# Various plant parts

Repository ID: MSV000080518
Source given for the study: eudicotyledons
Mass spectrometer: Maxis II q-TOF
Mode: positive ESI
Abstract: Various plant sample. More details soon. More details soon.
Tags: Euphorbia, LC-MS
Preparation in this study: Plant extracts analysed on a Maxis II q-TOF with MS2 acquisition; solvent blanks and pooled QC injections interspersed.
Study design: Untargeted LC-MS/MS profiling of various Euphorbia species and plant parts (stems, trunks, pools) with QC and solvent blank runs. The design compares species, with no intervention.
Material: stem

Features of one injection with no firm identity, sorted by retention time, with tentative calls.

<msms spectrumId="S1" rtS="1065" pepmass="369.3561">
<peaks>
<p mass="81.0703" i="8" annotation="C6H9+"/>
<p mass="95.0839" i="10" annotation="C7H11+"/>
<p mass="109.1044" i="10"/>
<p mass="123.1188" i="8"/>
<p mass="135.1176" i="15" annotation="C10H15+"/>
<p mass="147.1155" i="21" annotation="C11H15+"/>
<p mass="149.1336" i="14" annotation="C11H17+"/>
<p mass="161.1349" i="22"/>
<p mass="175.1491" i="15" annotation="C13H19+"/>
<p mass="369.3529" i="100" annotation="C27H45+ precursor"/>
</peaks>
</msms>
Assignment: Tentatively Cholesterol, CC(C)CCCC(C)C1CCC2C3CC=C4CC(O)CCC4(C)C3CCC12C (C27H46O, [M+H-H2O]+). Class: Steroids and steroid derivatives. (p = 0.59).
Candidates for C27H46O [M+H-H2O]+, with the chance of each: Cholesterol, CC(C)CCCC(C)C1CCC2C3CC=C4CC(O)CCC4(C)C3CCC12C: 0.59; not listed: 0.41

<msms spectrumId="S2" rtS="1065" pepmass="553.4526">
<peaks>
<p mass="109.0644" i="9" annotation="C7H9O+"/>
<p mass="113.1367" i="4"/>
<p mass="181.0512" i="100" annotation="C9H9O4+"/>
<p mass="182.0536" i="11"/>
<p mass="199.0608" i="83" annotation="C9H11O5+"/>
<p mass="200.0657" i="13"/>
<p mass="311.1811" i="5" annotation="C17H27O5+"/>
<p mass="383.3677" i="7"/>
<p mass="517.3885" i="3"/>
<p mass="551.6241" i="3"/>
</peaks>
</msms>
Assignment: Best ion formula, uncertain: C33H61O6+. A better scan would help confirm this. (p = 0.63).
Candidates for C33H60O6 [M+H]+, with the chance of each: tris(2-ethylhexyl) cyclohexane-1,2,4-tricarboxylate, CCCCC(CC)COC(=O)C1CCC(C(=O)OCC(CC)CCCC)C(C(=O)OCC(CC)CCCC)C1: 0.10; tris(2-ethylhexyl) cyclohexane-1,2,3-tricarboxylate, CCCCC(CC)COC(=O)C1CCCC(C(=O)OCC(CC)CCCC)C1C(=O)OCC(CC)CCCC: 0.07; trioctyl cyclohexane-1,3,5-tricarboxylate, CCCCCCCCOC(=O)C1CC(C(=O)OCCCCCCCC)CC(C(=O)OCCCCCCCC)C1: 0.03; not listed: 0.80

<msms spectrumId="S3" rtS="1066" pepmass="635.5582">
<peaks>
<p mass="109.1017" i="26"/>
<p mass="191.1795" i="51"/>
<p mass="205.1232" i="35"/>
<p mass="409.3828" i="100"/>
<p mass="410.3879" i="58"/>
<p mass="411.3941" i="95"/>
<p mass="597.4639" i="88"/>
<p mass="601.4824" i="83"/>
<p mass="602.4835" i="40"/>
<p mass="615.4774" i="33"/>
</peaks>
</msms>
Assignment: Fragments with one fitting formula: 109.1017 C8H13+.

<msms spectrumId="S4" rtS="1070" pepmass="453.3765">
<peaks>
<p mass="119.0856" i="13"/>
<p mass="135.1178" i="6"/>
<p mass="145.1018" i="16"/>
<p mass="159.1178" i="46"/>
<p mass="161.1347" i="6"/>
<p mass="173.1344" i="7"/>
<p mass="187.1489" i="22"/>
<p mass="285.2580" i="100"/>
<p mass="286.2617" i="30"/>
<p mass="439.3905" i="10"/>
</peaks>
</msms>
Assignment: Fragments with one fitting formula: 135.1178 C10H15+.

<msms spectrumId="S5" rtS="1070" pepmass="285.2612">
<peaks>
<p mass="145.1009" i="13" annotation="C11H13+"/>
<p mass="159.1188" i="20"/>
<p mass="175.1488" i="11" annotation="C13H19+"/>
<p mass="187.1496" i="15" annotation="C14H19+ (loss of C7H14)"/>
<p mass="189.1664" i="11"/>
<p mass="191.1807" i="10" annotation="C14H23+ (loss of C7H10)"/>
<p mass="203.1831" i="11"/>
<p mass="215.1775" i="11" annotation="C16H23+ (loss of C5H10)"/>
<p mass="229.1950" i="11" annotation="C17H25+ (loss of C4H8)"/>
<p mass="285.2581" i="100" annotation="C21H33+ precursor"/>
</peaks>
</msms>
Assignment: Best ion formula, uncertain: C21H33+. (p = 0.77)

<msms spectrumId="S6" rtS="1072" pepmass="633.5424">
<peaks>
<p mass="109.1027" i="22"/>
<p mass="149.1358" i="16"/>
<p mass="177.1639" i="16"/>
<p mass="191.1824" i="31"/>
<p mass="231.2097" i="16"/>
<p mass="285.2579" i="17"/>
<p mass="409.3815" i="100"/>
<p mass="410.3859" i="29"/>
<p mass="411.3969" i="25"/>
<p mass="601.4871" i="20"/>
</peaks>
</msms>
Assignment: Ion formula C40H73O5+; adduct and structure open. A better scan would help confirm this. Much of the strong signal is not assigned to this ion.

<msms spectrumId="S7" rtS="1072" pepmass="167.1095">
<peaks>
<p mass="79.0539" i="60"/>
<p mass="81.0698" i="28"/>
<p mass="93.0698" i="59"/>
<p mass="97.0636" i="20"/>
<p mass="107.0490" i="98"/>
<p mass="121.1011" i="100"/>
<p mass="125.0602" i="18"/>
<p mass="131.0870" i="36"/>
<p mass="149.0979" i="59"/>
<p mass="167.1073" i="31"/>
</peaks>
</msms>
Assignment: Precursor loses H2O to 149.0979, 2 H2O to 131.0870.

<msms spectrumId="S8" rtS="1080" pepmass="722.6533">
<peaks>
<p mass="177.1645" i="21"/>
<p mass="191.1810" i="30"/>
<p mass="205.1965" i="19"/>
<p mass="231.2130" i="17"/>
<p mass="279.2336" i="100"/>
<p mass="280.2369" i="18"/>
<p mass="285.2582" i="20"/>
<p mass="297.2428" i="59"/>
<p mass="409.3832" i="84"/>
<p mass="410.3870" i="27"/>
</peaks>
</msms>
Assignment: Unassigned.

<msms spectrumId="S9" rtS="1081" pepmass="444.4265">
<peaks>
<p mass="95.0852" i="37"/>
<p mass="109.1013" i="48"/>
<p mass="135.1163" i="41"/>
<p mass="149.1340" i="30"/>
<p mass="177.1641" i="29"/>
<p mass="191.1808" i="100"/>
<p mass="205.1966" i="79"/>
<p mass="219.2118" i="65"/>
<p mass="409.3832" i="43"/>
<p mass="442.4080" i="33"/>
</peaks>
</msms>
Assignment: Fragments with one fitting formula: 149.1340 C11H17+. Tentative formulas, best first: C29H54N3+ 0.33.

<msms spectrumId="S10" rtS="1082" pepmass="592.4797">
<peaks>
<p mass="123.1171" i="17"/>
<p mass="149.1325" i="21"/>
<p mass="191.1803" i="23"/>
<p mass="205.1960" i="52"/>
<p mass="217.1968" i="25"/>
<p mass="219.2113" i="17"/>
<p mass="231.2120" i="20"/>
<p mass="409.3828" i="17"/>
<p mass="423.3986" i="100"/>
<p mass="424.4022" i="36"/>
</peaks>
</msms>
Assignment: Fragments with one fitting formula: 123.1171 C9H15+.

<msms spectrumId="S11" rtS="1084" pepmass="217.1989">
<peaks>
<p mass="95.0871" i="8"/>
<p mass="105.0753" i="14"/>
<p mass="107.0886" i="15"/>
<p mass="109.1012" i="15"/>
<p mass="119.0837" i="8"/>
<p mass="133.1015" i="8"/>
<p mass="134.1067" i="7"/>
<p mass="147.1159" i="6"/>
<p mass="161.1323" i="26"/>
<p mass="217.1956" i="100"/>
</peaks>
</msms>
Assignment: Possibly a dimer of the ion at 109.1012. Fragments with one fitting formula: 95.0871 C7H11+.

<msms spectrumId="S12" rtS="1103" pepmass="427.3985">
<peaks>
<p mass="95.0853" i="27" annotation="C7H11+"/>
<p mass="109.1007" i="36" annotation="C8H13+"/>
<p mass="149.1321" i="26" annotation="C11H17+"/>
<p mass="163.1474" i="36" annotation="C12H19+"/>
<p mass="191.1793" i="100" annotation="C14H23+"/>
<p mass="205.1944" i="64" annotation="C15H25+"/>
<p mass="217.1945" i="27" annotation="C16H25+"/>
<p mass="219.2107" i="55" annotation="C16H27+"/>
<p mass="409.3808" i="67" annotation="C30H49+ (loss of H2O)"/>
<p mass="410.3829" i="20"/>
</peaks>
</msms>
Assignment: Ion C30H51O+, likely [M+H]+ of C30H50O; structure open. A better scan would help confirm this. (p = 0.80)

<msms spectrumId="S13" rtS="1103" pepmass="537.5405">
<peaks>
<p mass="281.2942" i="57" annotation="C18H37N2+"/>
<p mass="282.2784" i="51" annotation="C18H36NO+"/>
<p mass="283.2808" i="10"/>
<p mass="299.3047" i="100" annotation="C18H39N2O+"/>
<p mass="300.3067" i="20"/>
<p mass="519.5300" i="2"/>
</peaks>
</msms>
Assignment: Tentatively N-[2-(hexadecanoylamino)ethyl]hexadecanamide, CCCCCCCCCCCCCCCC(=O)NCCNC(=O)CCCCCCCCCCCCCCC or a related isomer (C34H68N2O2, [M+H]+). (p = 0.66).
Candidates for C34H68N2O2 [M+H]+, with the chance of each: N-[2-(hexadecanoylamino)ethyl]hexadecanamide, CCCCCCCCCCCCCCCC(=O)NCCNC(=O)CCCCCCCCCCCCCCC: 0.66; not listed: 0.34

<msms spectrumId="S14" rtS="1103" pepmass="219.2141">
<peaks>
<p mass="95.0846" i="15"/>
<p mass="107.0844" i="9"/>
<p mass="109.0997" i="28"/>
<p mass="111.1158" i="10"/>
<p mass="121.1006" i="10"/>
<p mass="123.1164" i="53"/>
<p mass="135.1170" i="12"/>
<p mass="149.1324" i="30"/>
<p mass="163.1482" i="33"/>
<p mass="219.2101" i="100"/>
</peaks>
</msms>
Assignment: Not annotated.

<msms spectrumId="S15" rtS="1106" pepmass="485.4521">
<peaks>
<p mass="137.1282" i="11"/>
<p mass="163.1483" i="42" annotation="C12H19+"/>
<p mass="191.1793" i="40" annotation="C14H23+"/>
<p mass="203.1797" i="32" annotation="C15H23+"/>
<p mass="205.1955" i="23" annotation="C15H25+"/>
<p mass="217.1996" i="14"/>
<p mass="219.2077" i="40" annotation="C16H27+"/>
<p mass="409.3806" i="100" annotation="C30H49+ (loss of C2H8N2O)"/>
<p mass="410.3849" i="32"/>
<p mass="427.3901" i="18" annotation="C30H51O+ (loss of C2H6N2)"/>
</peaks>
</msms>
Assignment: Best ion formula, uncertain: C32H57N2O+. Another ion of the same compound would help confirm this. (p = 0.72)

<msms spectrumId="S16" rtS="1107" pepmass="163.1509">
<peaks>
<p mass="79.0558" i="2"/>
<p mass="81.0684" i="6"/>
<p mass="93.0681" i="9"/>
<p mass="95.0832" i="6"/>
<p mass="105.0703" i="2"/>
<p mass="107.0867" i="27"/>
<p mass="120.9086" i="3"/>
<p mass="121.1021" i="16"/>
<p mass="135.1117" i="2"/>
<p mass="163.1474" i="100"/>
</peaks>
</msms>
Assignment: Fragments with one fitting formula: 121.1021 C9H13+, 107.0867 C8H11+, 79.0558 C6H7+.

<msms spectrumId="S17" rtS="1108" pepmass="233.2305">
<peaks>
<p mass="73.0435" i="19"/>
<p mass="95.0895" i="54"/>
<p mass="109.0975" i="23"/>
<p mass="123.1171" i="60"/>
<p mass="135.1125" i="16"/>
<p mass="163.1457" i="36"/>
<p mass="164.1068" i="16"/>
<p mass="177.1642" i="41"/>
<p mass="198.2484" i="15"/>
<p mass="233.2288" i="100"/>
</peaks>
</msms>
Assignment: Unassigned.

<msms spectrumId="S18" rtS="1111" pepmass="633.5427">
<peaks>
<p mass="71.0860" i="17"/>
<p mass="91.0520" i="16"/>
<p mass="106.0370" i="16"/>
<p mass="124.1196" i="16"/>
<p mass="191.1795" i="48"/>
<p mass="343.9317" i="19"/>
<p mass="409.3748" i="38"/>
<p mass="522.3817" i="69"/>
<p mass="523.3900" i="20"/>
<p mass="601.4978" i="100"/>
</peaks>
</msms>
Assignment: Fragments with one fitting formula: 71.0860 C5H11+.

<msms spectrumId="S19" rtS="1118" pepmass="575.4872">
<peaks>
<p mass="95.0861" i="41" annotation="C7H11+"/>
<p mass="109.1013" i="43" annotation="C8H13+"/>
<p mass="123.1180" i="33" annotation="C9H15+"/>
<p mass="149.1317" i="36" annotation="C11H17+"/>
<p mass="163.1488" i="34" annotation="C12H19+"/>
<p mass="177.1642" i="60" annotation="C13H21+"/>
<p mass="191.1793" i="37" annotation="C14H23+"/>
<p mass="217.1959" i="35" annotation="C16H25+"/>
<p mass="409.3825" i="100" annotation="C30H49+"/>
<p mass="410.3849" i="35"/>
</peaks>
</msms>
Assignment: Ion C40H63O2+, likely [M+H]+ of C40H62O2; structure open. (p = 0.79)

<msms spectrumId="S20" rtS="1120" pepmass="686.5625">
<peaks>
<p mass="239.0562" i="50" annotation="C11H11O6+"/>
<p mass="241.0712" i="100" annotation="C11H13O6+"/>
<p mass="242.0743" i="11"/>
<p mass="259.0818" i="19" annotation="C11H15O7+"/>
<p mass="295.1185" i="23" annotation="C15H19O6+"/>
<p mass="297.1325" i="17" annotation="C15H21O6+"/>
<p mass="313.1285" i="10" annotation="C15H21O7+"/>
<p mass="315.1441" i="24" annotation="C15H23O7+"/>
<p mass="425.2514" i="11"/>
<p mass="427.2697" i="18"/>
</peaks>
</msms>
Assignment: Best ion formula, uncertain: C39H76NO8+. (p = 0.59)

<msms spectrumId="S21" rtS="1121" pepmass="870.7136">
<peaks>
<p mass="280.2635" i="3"/>
<p mass="690.6384" i="10" annotation="C44H84NO4+"/>
<p mass="691.6422" i="4"/>
<p mass="708.6498" i="100" annotation="C44H86NO5+"/>
<p mass="709.6533" i="47"/>
<p mass="710.6566" i="10"/>
<p mass="870.7022" i="7" annotation="C50H96NO10+ precursor"/>
</peaks>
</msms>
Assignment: Ion C50H96NO10+, likely [M+H]+ of C50H95NO10; structure open. (p = 0.78)

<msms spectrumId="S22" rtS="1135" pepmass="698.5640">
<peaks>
<p mass="181.0499" i="17" annotation="C9H9O4+"/>
<p mass="209.0812" i="10" annotation="C11H13O4+"/>
<p mass="253.0718" i="100" annotation="C12H13O6+"/>
<p mass="254.0750" i="12"/>
<p mass="271.0807" i="12" annotation="C12H15O7+"/>
<p mass="309.1334" i="35" annotation="C16H21O6+"/>
<p mass="310.1376" i="7"/>
<p mass="327.1439" i="48" annotation="C16H23O7+"/>
<p mass="328.1466" i="8"/>
<p mass="439.2684" i="22"/>
</peaks>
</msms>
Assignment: Best ion formula, uncertain: C40H76NO8+. A better scan would help confirm this. (p = 0.65)

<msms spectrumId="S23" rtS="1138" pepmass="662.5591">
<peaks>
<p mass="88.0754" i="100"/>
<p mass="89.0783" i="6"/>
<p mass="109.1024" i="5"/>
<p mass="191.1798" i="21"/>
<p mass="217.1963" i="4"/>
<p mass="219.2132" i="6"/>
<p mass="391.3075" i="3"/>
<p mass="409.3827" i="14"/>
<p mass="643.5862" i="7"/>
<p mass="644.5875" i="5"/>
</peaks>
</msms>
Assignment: Fragments with one fitting formula: 109.1024 C8H13+, 88.0754 C4H10NO+.

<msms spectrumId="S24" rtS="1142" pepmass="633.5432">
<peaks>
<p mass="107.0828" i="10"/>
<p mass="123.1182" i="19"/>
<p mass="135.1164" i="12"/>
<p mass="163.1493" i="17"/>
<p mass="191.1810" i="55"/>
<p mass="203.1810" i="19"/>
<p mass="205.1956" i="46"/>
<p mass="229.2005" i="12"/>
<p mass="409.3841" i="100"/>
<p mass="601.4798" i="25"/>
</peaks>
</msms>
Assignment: Fragments with one fitting formula: 163.1493 C12H19+, 123.1182 C9H15+.

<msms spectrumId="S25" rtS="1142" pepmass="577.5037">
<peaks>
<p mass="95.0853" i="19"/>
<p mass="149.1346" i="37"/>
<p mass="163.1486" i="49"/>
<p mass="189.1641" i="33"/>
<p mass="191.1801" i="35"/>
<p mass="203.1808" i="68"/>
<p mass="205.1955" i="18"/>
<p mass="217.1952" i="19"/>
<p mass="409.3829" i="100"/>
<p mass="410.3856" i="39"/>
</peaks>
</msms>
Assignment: Fragments with one fitting formula: 163.1486 C12H19+. Tentative formulas, best first: C40H65O2+ 0.13.

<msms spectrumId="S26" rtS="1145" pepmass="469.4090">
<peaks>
<p mass="109.1014" i="24" annotation="C8H13+"/>
<p mass="149.1345" i="15"/>
<p mass="163.1498" i="16"/>
<p mass="191.1796" i="100" annotation="C14H23+"/>
<p mass="192.1836" i="14"/>
<p mass="205.1947" i="41" annotation="C15H25+"/>
<p mass="219.2110" i="78" annotation="C16H27+"/>
<p mass="409.3827" i="34" annotation="C30H49+ (loss of C2H4O2)"/>
<p mass="410.3873" i="15"/>
<p mass="469.4024" i="30" annotation="C32H53O2+ precursor"/>
</peaks>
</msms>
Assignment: Ion C32H53O2+, likely [M+H]+ of C32H52O2; structure open. (p = 0.75).
Candidates for C32H52O2 [M+H]+, with the chance of each: beta-amyrin acetate, CC(=O)OC1CCC2(C)C(CCC3(C)C2CC=C2C4CC(C)(C)CCC4(C)CCC23C)C1(C)C: 0.07; CC(=O)OC1CCC2(C)C(CCC3(C)C2CC=C2C4C(C)C(C)CCC4(C)CCC23C)C1(C)C: 0.07; not listed: 0.86

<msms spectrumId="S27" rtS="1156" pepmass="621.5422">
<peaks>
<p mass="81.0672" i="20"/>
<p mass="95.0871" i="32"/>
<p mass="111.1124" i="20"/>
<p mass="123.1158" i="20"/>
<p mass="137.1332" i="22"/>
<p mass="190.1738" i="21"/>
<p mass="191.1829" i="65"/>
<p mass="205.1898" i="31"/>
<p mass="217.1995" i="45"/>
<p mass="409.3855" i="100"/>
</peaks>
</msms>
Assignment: Fragments with one fitting formula: 137.1332 C10H17+, 95.0871 C7H11+.

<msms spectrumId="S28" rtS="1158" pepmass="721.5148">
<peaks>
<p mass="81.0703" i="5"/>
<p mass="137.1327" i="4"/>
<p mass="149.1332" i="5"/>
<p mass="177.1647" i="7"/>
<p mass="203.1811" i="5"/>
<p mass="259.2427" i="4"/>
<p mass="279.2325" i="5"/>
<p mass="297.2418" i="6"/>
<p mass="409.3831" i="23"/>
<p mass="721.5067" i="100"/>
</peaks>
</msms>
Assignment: Fragments with one fitting formula: 149.1332 C11H17+, 137.1327 C10H17+, 81.0703 C6H9+.

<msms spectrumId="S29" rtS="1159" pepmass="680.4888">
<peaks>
<p mass="102.0910" i="3"/>
<p mass="409.3816" i="3"/>
<p mass="495.2646" i="4"/>
<p mass="551.3279" i="11" annotation="C34H48O4P+"/>
<p mass="552.3320" i="4"/>
<p mass="607.3896" i="36" annotation="C38H56O4P+ (loss of C4H11N)"/>
<p mass="608.3931" i="13"/>
<p mass="663.4543" i="100" annotation="C42H64O4P+ (loss of NH3)"/>
<p mass="664.4559" i="52"/>
<p mass="665.4594" i="11"/>
</peaks>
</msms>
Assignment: Tentatively Tris(2,4-di-tert-butylphenyl)phosphate, CC(C)(C)c1ccc(OP(=O)(Oc2ccc(C(C)(C)C)cc2C(C)(C)C)Oc2ccc(C(C)(C)C)cc2C(C)(C)C)c(C(C)(C)C)c1 (C42H63O4P, [M+NH4]+). (p = 0.67).
Candidates for C42H63O4P [M+NH4]+, with the chance of each: Tris(2,4-di-tert-butylphenyl)phosphate, CC(C)(C)c1ccc(OP(=O)(Oc2ccc(C(C)(C)C)cc2C(C)(C)C)Oc2ccc(C(C)(C)C)cc2C(C)(C)C)c(C(C)(C)C)c1: 0.67; not listed: 0.33

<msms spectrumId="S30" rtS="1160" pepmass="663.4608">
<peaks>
<p mass="88.0755" i="56"/>
<p mass="495.2660" i="14" annotation="C30H40O4P+"/>
<p mass="496.2638" i="5"/>
<p mass="551.3255" i="41" annotation="C34H48O4P+"/>
<p mass="552.3290" i="15"/>
<p mass="607.3900" i="71" annotation="C38H56O4P+ (loss of C4H8)"/>
<p mass="608.3925" i="33"/>
<p mass="609.3952" i="5"/>
<p mass="644.5884" i="7"/>
<p mass="663.4518" i="100" annotation="C42H64O4P+ precursor"/>
</peaks>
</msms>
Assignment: Tentatively Tris(2,4-di-tert-butylphenyl)phosphate, CC(C)(C)c1ccc(OP(=O)(Oc2ccc(C(C)(C)C)cc2C(C)(C)C)Oc2ccc(C(C)(C)C)cc2C(C)(C)C)c(C(C)(C)C)c1 (C42H63O4P, [M+H]+). A better scan would help confirm this. (p = 0.67).
Candidates for C42H63O4P [M+H]+, with the chance of each: Tris(2,4-di-tert-butylphenyl)phosphate, CC(C)(C)c1ccc(OP(=O)(Oc2ccc(C(C)(C)C)cc2C(C)(C)C)Oc2ccc(C(C)(C)C)cc2C(C)(C)C)c(C(C)(C)C)c1: 0.67; not listed: 0.33

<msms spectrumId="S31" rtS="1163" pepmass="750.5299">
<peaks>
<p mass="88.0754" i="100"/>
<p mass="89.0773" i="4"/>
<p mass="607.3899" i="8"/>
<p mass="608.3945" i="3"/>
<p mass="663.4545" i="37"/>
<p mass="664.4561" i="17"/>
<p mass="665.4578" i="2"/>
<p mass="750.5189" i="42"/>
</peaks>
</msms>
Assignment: Fragments with one fitting formula: 88.0754 C4H10NO+. Tentative formulas, best first: C46H72NO7+ 0.12.

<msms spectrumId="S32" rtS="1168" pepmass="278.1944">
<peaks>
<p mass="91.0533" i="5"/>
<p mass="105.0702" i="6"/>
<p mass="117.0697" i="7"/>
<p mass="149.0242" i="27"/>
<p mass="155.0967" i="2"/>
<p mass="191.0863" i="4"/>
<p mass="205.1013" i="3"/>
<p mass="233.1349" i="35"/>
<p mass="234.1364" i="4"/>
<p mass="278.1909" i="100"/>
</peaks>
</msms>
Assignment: Precursor loses C2H7N to 233.1349. Tentative formulas, best first: C17H28NS+ 0.34.

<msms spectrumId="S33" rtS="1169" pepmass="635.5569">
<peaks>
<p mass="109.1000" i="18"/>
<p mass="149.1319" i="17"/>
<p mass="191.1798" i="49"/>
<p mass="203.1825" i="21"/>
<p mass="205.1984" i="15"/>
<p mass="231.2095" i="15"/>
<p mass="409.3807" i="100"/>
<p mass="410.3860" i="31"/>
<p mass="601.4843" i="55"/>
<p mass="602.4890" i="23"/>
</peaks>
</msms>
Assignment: Unknown.

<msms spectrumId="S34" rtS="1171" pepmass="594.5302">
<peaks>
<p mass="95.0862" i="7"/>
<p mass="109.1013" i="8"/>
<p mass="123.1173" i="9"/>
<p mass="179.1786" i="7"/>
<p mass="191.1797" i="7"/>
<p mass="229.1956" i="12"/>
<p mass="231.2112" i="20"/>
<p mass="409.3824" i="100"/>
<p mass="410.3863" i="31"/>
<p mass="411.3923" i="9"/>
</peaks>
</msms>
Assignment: Fragments with one fitting formula: 123.1173 C9H15+, 95.0862 C7H11+. Tentative formulas, best first: C40H68NO2+ 0.18.
